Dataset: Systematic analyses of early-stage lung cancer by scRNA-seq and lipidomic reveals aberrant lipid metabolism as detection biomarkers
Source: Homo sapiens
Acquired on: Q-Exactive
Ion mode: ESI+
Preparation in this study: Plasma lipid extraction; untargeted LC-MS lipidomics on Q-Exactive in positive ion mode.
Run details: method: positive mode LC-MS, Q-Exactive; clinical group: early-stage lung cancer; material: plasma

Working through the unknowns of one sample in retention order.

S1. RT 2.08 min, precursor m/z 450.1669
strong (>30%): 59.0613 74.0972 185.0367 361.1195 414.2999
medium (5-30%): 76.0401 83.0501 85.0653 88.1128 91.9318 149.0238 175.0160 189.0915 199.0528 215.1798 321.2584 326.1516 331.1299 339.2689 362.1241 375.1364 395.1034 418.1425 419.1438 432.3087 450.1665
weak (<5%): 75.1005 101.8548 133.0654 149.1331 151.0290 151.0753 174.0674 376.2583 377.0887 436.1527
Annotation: Losses from the precursor: CH4O to 418.1425. Fragments with one fitting formula: 88.1128 C5H14N+, 83.0501 C5H7O+, 76.0401 C2H6NO2+, 74.0972 C4H12N+, 59.0613 C2H7N2+.

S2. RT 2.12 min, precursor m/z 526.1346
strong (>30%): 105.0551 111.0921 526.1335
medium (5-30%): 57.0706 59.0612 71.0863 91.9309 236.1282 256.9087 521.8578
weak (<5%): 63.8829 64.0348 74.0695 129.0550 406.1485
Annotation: Fragments with one fitting formula: 111.0921 C6H11N2+, 105.0551 C4H9O3+, 71.0863 C5H11+, 59.0612 C2H7N2+, 57.0706 C4H9+.

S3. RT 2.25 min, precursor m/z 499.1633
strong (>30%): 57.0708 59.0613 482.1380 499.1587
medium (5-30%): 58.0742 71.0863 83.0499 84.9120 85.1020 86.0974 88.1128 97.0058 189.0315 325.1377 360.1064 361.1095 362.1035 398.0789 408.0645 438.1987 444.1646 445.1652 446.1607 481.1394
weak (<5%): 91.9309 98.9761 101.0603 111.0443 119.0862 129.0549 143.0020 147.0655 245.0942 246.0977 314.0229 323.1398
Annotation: Likely metal adduct ion.

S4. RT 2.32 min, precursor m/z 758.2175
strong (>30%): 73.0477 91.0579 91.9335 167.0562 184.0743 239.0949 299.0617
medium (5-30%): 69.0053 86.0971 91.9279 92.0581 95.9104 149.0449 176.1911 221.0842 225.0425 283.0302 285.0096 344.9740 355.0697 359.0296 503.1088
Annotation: Likely siloxane background ion.

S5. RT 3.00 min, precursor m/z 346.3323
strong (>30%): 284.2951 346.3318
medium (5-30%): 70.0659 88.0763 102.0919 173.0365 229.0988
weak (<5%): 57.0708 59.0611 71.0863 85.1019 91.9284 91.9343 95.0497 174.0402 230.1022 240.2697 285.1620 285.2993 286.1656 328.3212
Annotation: [M+H]+ of C20H43NO3; probably 2-[2-(2-hydroxyethoxy)ethyl-tetradecylamino]ethanol, CCCCCCCCCCCCCCN(CCO)CCOCCO or a near isomer. Likely class: Organonitrogen compounds.
Assigned peaks: 346.3318 = C20H44NO3+ (precursor) | 328.3212 = C20H42NO2+ (loss of H2O) | 284.2951 = C18H38NO+ (loss of C2H6O2) | 102.0919 = C5H12NO+ | 88.0763 = C4H10NO+ | 71.0863 = C5H11+ | 70.0659 = C4H8N+ | 57.0708 = C4H9+
Structure candidates for C20H43NO3 [M+H]+, most likely first: 0.75 2-[2-(2-hydroxyethoxy)ethyl-tetradecylamino]ethanol, CCCCCCCCCCCCCCN(CCO)CCOCCO | 0.25 none of these

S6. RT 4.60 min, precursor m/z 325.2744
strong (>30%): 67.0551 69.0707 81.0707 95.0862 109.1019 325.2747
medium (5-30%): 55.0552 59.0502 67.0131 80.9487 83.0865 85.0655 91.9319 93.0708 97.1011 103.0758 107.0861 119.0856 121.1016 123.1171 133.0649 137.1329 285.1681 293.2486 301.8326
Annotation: Composition C20H37O3+; not identified further. This scan alone may not settle the call.
Assigned peaks: 325.2747 = C20H37O3+ (precursor) | 293.2486 = C19H33O2+ (loss of CH4O) | 137.1329 = C10H17+ | 133.0649 = C9H9O+ | 123.1171 = C9H15+ | 121.1016 = C9H13+ | 119.0856 = C9H11+ | 109.1019 = C8H13+ | 107.0861 = C8H11+ | 103.0758 = C5H11O2+ | 97.1011 = C7H13+ | 95.0862 = C7H11+ | 93.0708 = C7H9+ | 85.0655 = C5H9O+ | 83.0865 = C6H11+ | 81.0707 = C6H9+ | 69.0707 = C5H9+ | 67.0551 = C5H7+ | 59.0502 = C3H7O+ | 55.0552 = C4H7+

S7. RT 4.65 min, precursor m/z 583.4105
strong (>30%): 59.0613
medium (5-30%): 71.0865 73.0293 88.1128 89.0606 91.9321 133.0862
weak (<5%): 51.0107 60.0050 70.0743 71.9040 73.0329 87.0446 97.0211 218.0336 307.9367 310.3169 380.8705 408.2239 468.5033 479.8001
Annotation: Formula candidates: C35H55N2O5+ (score 0.23, explains 59%). Fragments with one fitting formula: 89.0606 C4H9O2+, 88.1128 C5H14N+, 73.0293 C3H5O2+, 71.0865 C5H11+, 59.0613 C2H7N2+. Commonly read as 89.0606 (polyethylene glycol unit), though other structures fit.

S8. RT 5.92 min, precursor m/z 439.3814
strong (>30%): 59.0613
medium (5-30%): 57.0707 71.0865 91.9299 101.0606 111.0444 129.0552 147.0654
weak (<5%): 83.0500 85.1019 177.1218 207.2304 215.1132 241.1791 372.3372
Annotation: Fragments with one fitting formula: 101.0606 C5H9O2+, 71.0865 C5H11+, 59.0613 C2H7N2+, 57.0707 C4H9+.

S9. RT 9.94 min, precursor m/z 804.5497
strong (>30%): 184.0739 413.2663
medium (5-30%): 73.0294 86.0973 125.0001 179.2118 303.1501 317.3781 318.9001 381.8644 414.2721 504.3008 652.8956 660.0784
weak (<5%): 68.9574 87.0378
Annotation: Likely formula C46H78NO8P ([M+H]+, ion C46H79NO8P+). Likely class: Glycerophospholipids. This scan alone may not settle the call.
Assigned peaks: 413.2663 = C19H42O7P+ | 184.0739 = C5H15NO4P+ | 125.0001 = C2H6O4P+ | 86.0973 = C5H12N+ | 73.0294 = C3H5O2+

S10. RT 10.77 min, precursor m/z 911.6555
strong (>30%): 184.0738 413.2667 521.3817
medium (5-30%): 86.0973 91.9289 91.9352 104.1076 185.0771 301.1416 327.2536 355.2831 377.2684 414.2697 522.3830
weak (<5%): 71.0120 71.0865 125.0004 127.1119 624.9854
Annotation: Fragments with one fitting formula: 104.1076 C5H14NO+, 86.0973 C5H12N+.

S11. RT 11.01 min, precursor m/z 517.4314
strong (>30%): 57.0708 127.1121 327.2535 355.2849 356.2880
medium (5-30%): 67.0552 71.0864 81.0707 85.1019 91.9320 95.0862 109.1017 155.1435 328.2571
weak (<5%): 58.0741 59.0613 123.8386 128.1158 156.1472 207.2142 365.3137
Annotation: Tentative composition C29H58NO6+.

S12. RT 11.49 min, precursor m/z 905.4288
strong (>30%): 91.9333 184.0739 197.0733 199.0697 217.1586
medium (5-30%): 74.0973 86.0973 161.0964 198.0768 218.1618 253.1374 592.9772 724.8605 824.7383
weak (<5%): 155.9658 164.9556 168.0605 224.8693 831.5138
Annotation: Fragments with one fitting formula: 86.0973 C5H12N+, 74.0973 C4H12N+.

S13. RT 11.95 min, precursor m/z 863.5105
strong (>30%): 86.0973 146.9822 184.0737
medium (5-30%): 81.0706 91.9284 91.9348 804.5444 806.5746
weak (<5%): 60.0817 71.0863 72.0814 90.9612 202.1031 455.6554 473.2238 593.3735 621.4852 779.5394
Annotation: Fragments with one fitting formula: 86.0973 C5H12N+, 81.0706 C6H9+.

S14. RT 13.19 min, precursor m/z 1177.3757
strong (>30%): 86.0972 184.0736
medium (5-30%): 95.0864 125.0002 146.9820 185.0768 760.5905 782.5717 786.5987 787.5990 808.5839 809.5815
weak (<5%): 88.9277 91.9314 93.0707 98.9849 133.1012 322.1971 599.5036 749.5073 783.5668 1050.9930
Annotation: Fragments with one fitting formula: 95.0864 C7H11+, 86.0972 C5H12N+.

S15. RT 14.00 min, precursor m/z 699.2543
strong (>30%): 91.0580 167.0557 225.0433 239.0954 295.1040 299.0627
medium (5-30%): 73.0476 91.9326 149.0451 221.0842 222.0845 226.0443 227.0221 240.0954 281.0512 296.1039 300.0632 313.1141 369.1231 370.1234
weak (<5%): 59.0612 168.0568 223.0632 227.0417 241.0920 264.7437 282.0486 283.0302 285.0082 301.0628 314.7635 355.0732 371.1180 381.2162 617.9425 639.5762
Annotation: Likely siloxane background ion.

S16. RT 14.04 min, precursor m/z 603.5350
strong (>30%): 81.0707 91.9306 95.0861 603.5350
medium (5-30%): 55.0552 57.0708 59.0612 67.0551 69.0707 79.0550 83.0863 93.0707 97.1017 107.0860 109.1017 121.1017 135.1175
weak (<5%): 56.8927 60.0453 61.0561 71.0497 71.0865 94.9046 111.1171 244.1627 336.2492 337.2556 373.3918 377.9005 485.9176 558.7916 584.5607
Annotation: Tentative composition C39H71O4+.
Assigned peaks: 603.5350 = C39H71O4+ (precursor) | 135.1175 = C10H15+ | 121.1017 = C9H13+ | 111.1171 = C8H15+ | 109.1017 = C8H13+ | 107.0860 = C8H11+ | 97.1017 = C7H13+ | 95.0861 = C7H11+ | 93.0707 = C7H9+ | 83.0863 = C6H11+ | 81.0707 = C6H9+ | 79.0550 = C6H7+ | 71.0865 = C5H11+ | 71.0497 = C4H7O+ | 69.0707 = C5H9+ | 67.0551 = C5H7+ | 57.0708 = C4H9+ | 55.0552 = C4H7+
